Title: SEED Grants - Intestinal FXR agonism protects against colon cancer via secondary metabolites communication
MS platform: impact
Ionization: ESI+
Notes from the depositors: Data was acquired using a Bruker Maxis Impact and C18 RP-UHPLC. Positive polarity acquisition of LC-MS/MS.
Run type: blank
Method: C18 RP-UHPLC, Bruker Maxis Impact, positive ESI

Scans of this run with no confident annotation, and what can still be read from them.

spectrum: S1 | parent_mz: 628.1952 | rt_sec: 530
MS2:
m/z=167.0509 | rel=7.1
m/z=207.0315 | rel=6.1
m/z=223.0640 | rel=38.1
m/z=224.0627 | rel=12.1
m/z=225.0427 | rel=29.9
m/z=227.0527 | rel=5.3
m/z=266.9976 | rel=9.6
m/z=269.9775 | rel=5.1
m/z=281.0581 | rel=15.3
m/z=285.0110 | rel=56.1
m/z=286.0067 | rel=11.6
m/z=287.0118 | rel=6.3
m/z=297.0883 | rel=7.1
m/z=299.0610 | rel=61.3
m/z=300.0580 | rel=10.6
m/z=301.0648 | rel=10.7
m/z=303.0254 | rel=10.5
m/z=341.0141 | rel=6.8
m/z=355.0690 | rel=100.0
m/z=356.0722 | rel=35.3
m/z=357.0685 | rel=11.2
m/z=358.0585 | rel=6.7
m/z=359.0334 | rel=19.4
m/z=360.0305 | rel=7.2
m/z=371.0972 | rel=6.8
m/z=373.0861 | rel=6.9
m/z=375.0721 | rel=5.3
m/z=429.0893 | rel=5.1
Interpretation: Reads as siloxane background ion.

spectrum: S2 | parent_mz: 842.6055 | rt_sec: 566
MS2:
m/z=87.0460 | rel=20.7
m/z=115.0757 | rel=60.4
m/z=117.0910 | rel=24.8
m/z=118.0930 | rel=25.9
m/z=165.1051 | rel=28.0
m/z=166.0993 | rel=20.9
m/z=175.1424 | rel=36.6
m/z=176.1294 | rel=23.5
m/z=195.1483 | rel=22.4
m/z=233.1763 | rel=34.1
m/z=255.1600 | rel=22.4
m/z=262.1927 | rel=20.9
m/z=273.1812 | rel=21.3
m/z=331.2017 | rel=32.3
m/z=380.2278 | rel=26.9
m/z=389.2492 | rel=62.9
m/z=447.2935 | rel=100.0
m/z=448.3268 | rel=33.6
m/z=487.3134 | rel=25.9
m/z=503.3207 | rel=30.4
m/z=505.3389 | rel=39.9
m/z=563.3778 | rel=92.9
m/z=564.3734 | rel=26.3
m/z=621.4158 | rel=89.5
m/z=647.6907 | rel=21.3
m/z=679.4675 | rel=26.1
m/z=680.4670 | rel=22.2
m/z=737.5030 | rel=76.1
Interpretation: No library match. No formula scored well. Low-mass fragments fit 117.0910 C6H13O2+, 115.0757 C6H11O2+.

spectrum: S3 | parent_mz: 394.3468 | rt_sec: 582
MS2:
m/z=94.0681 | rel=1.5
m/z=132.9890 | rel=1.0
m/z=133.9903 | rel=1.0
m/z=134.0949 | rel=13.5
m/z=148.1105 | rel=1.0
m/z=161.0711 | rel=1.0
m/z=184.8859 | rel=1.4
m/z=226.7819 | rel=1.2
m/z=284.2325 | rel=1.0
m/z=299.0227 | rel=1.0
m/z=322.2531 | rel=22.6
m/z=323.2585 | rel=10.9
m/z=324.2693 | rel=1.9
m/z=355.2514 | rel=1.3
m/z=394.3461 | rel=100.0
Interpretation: [M+H]+ of C28H43N; probably DODPA, CC(C)(C)CC(C)(C)c1ccc(Nc2ccc(C(C)(C)CC(C)(C)C)cc2)cc1 or a near isomer. Likely class: Benzene and substituted derivatives. This scan alone may not settle the call.
Structure candidates for C28H43N [M+H]+, most likely first: DODPA, CC(C)(C)CC(C)(C)c1ccc(Nc2ccc(C(C)(C)CC(C)(C)C)cc2)cc1: 0.43; CCCCCC(C)(C)c1ccc(Nc2ccc(C(C)(C)CCCCC)cc2)cc1: 0.09; CCCC(C)C(C)(C)c1ccc(Nc2ccc(C(C)(C)C(C)CCC)cc2)cc1: 0.03; other: 0.45

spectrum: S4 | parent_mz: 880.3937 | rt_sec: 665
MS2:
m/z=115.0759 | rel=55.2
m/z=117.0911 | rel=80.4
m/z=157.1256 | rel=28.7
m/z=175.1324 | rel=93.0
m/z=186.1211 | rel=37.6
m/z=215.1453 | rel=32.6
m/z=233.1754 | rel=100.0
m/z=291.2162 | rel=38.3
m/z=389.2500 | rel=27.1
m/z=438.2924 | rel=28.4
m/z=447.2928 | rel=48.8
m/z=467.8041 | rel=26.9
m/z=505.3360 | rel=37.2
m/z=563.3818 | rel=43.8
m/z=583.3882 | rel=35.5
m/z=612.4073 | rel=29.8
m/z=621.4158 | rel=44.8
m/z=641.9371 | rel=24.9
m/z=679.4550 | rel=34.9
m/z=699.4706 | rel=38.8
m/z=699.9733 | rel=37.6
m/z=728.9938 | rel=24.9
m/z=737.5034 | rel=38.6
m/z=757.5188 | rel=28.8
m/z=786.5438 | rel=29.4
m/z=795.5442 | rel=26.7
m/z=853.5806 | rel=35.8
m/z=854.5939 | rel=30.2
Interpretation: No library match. No formula scored well. Low-mass fragments fit 117.0911 C6H13O2+, 115.0759 C6H11O2+.

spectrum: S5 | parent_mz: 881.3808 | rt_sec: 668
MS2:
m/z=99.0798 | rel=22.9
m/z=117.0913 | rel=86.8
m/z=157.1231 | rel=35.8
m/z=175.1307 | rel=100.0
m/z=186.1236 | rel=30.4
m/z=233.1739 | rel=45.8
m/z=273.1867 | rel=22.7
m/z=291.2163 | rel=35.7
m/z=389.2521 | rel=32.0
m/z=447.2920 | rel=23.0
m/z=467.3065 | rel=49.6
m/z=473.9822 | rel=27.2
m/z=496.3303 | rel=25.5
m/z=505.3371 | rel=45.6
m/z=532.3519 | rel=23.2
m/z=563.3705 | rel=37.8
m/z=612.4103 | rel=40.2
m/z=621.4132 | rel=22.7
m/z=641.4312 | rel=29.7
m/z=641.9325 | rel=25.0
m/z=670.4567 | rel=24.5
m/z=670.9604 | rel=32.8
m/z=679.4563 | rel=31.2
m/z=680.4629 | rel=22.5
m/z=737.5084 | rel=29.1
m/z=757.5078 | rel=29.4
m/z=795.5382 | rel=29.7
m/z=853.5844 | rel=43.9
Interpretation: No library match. No formula scored well. Low-mass fragments fit 117.0913 C6H13O2+.

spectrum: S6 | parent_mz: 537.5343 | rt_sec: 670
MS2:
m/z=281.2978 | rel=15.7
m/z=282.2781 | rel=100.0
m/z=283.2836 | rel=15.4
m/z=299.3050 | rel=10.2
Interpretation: Tentatively N-[2-(hexadecanoylamino)ethyl]hexadecanamide, CCCCCCCCCCCCCCCC(=O)NCCNC(=O)CCCCCCCCCCCCCCC or a related isomer (C34H68N2O2, [M+H]+). This scan alone may not settle the call.
Structure candidates for C34H68N2O2 [M+H]+, most likely first: N-[2-(hexadecanoylamino)ethyl]hexadecanamide, CCCCCCCCCCCCCCCC(=O)NCCNC(=O)CCCCCCCCCCCCCCC: 0.70; other: 0.30

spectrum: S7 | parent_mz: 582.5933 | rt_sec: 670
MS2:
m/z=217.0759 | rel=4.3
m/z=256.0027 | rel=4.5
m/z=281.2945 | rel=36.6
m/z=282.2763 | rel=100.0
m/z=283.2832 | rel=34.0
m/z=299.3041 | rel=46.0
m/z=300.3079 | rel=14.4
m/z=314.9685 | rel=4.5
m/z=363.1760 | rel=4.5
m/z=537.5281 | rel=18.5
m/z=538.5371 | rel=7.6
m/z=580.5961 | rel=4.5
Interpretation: Tentative composition C36H76N3O2+. This scan alone may not settle the call.

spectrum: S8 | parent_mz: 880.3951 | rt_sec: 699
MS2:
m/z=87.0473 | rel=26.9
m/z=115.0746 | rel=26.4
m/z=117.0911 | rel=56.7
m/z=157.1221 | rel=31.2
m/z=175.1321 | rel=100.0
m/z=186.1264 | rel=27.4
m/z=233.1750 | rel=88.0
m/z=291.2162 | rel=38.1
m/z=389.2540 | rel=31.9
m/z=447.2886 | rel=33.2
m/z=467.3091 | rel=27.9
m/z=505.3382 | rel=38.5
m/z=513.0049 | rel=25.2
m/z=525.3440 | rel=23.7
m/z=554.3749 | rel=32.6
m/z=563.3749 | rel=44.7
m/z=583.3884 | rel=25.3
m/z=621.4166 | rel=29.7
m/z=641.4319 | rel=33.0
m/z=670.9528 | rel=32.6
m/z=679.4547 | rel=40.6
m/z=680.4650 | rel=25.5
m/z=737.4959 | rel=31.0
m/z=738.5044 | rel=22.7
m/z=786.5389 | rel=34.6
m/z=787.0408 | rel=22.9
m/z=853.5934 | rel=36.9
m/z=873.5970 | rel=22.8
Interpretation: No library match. No formula scored well. Low-mass fragments fit 157.1221 C9H17O2+, 117.0911 C6H13O2+.

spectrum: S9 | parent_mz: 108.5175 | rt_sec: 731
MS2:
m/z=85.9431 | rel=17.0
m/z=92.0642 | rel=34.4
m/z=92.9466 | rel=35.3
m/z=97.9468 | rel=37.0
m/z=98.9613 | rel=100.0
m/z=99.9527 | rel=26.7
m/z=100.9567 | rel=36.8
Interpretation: Reads as inorganic or metal-containing ion. This scan alone may not settle the call.

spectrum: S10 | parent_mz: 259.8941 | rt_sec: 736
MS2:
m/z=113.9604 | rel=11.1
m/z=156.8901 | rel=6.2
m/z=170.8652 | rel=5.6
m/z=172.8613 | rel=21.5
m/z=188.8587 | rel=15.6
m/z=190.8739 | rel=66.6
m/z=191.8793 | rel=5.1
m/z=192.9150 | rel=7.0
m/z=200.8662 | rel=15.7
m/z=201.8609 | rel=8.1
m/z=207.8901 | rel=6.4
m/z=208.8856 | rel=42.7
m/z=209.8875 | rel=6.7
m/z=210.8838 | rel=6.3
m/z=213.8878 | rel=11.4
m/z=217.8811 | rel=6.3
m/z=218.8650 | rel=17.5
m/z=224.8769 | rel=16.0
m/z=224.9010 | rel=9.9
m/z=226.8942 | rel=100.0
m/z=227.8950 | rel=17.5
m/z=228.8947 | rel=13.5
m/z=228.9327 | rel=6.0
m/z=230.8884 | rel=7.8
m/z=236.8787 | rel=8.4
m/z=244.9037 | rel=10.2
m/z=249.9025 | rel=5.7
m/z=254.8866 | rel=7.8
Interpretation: Reads as inorganic or metal-containing ion.

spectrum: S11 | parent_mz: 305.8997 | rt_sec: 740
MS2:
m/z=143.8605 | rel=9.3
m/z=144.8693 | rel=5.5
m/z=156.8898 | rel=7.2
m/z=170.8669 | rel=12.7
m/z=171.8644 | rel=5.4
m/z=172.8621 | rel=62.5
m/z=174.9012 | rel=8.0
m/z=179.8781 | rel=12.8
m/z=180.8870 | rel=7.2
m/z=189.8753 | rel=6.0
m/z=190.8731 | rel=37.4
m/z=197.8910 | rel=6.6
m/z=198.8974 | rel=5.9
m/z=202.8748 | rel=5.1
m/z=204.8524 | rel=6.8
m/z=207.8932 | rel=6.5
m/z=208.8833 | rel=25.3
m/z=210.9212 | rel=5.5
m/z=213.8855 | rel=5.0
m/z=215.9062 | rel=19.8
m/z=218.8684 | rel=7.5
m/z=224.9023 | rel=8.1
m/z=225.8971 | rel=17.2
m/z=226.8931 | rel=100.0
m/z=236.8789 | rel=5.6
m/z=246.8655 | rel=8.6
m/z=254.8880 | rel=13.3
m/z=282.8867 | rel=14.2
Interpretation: Reads as inorganic or metal-containing ion.

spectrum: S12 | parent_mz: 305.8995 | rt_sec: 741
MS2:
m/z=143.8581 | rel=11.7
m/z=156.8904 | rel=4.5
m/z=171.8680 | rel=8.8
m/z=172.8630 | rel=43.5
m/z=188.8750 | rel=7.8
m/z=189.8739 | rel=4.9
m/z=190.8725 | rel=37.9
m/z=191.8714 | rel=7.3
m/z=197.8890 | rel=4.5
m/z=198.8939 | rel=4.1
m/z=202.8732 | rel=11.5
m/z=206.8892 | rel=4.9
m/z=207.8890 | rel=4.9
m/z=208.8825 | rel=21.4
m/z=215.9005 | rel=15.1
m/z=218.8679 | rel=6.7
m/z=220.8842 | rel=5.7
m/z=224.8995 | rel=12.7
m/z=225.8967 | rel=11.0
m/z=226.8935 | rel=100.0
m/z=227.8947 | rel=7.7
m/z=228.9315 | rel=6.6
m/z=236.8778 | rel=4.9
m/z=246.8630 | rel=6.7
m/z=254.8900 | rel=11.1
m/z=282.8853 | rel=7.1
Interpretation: Reads as inorganic or metal-containing ion.

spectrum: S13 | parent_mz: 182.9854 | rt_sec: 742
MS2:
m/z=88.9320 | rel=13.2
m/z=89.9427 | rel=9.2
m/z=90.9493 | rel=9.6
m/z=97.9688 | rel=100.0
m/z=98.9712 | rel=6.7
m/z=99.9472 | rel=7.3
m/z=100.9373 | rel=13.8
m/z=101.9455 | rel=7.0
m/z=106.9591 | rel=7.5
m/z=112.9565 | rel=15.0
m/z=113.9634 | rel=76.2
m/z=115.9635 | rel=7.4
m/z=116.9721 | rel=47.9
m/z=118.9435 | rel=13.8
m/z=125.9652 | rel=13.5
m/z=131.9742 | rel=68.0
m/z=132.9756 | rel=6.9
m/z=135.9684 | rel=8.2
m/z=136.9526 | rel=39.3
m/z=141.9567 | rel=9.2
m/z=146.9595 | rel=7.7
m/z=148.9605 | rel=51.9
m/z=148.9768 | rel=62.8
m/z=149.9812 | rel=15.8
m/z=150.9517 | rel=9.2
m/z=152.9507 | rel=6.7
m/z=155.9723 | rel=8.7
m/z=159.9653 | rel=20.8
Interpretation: Reads as inorganic or metal-containing ion.

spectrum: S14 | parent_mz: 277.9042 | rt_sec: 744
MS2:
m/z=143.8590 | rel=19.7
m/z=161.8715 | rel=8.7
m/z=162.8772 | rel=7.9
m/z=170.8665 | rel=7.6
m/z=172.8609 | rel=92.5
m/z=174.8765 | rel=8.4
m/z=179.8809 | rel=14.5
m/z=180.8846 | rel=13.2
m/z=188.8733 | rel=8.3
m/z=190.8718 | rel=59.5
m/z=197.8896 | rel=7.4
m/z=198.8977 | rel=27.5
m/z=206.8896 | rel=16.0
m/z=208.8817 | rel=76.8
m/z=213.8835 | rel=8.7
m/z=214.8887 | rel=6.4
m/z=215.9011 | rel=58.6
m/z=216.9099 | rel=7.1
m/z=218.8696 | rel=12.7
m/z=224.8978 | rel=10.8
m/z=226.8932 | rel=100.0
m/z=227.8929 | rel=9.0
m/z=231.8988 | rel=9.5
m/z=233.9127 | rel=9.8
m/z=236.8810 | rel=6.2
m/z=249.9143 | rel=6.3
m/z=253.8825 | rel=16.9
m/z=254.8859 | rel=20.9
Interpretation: Reads as inorganic or metal-containing ion.

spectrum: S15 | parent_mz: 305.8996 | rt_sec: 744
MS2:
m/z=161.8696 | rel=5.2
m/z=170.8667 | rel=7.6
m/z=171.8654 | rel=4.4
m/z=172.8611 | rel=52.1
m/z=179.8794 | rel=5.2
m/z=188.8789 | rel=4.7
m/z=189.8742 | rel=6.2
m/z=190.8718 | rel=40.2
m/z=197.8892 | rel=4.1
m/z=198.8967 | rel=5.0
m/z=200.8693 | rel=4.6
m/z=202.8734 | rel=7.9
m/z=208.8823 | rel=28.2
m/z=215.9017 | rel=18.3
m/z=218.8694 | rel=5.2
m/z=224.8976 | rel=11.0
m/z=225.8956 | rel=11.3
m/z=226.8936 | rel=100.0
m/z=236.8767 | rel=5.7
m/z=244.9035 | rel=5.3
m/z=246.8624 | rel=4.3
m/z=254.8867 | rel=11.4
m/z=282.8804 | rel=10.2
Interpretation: Reads as inorganic or metal-containing ion.

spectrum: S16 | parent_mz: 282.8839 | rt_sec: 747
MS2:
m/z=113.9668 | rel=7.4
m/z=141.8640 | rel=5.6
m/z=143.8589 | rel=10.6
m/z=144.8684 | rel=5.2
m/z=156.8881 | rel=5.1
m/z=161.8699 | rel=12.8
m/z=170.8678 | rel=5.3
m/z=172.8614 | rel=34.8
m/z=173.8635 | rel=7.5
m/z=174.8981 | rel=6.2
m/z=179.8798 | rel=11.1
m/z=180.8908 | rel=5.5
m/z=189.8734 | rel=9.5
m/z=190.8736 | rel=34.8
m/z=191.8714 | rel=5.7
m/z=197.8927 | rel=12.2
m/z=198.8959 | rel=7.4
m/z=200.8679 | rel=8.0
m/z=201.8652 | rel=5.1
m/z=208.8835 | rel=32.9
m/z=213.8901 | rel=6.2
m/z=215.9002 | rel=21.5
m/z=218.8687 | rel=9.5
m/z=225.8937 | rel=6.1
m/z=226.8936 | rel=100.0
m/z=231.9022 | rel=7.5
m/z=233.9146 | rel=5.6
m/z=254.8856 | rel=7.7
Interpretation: Reads as inorganic or metal-containing ion.

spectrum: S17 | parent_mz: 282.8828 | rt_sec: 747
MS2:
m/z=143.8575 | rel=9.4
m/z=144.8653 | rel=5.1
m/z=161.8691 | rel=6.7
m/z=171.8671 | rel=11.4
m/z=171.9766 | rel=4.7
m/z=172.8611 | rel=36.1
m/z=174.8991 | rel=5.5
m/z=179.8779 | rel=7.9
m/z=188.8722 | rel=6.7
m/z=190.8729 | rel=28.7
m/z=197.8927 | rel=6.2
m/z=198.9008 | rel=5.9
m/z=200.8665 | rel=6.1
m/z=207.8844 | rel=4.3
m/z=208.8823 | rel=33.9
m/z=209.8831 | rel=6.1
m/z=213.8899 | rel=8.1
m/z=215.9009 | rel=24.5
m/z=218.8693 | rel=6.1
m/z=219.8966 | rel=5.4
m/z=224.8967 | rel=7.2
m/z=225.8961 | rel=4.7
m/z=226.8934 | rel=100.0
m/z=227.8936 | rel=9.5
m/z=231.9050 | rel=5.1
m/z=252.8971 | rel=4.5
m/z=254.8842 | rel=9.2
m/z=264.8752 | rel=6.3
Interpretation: Reads as inorganic or metal-containing ion.

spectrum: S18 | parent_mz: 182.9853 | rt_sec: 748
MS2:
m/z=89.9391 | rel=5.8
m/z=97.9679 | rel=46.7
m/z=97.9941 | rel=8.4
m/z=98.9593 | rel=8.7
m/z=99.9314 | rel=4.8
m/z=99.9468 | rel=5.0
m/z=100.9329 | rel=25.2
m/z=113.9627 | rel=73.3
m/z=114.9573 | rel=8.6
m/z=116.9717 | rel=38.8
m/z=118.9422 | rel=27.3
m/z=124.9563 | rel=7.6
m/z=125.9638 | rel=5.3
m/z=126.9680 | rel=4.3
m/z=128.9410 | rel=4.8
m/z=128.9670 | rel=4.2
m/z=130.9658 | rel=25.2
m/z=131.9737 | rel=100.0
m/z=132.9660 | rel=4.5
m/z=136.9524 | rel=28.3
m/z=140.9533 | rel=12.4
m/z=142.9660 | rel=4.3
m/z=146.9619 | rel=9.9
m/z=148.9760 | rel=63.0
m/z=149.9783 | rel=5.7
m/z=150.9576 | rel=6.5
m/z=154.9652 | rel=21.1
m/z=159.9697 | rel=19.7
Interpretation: Reads as inorganic or metal-containing ion.
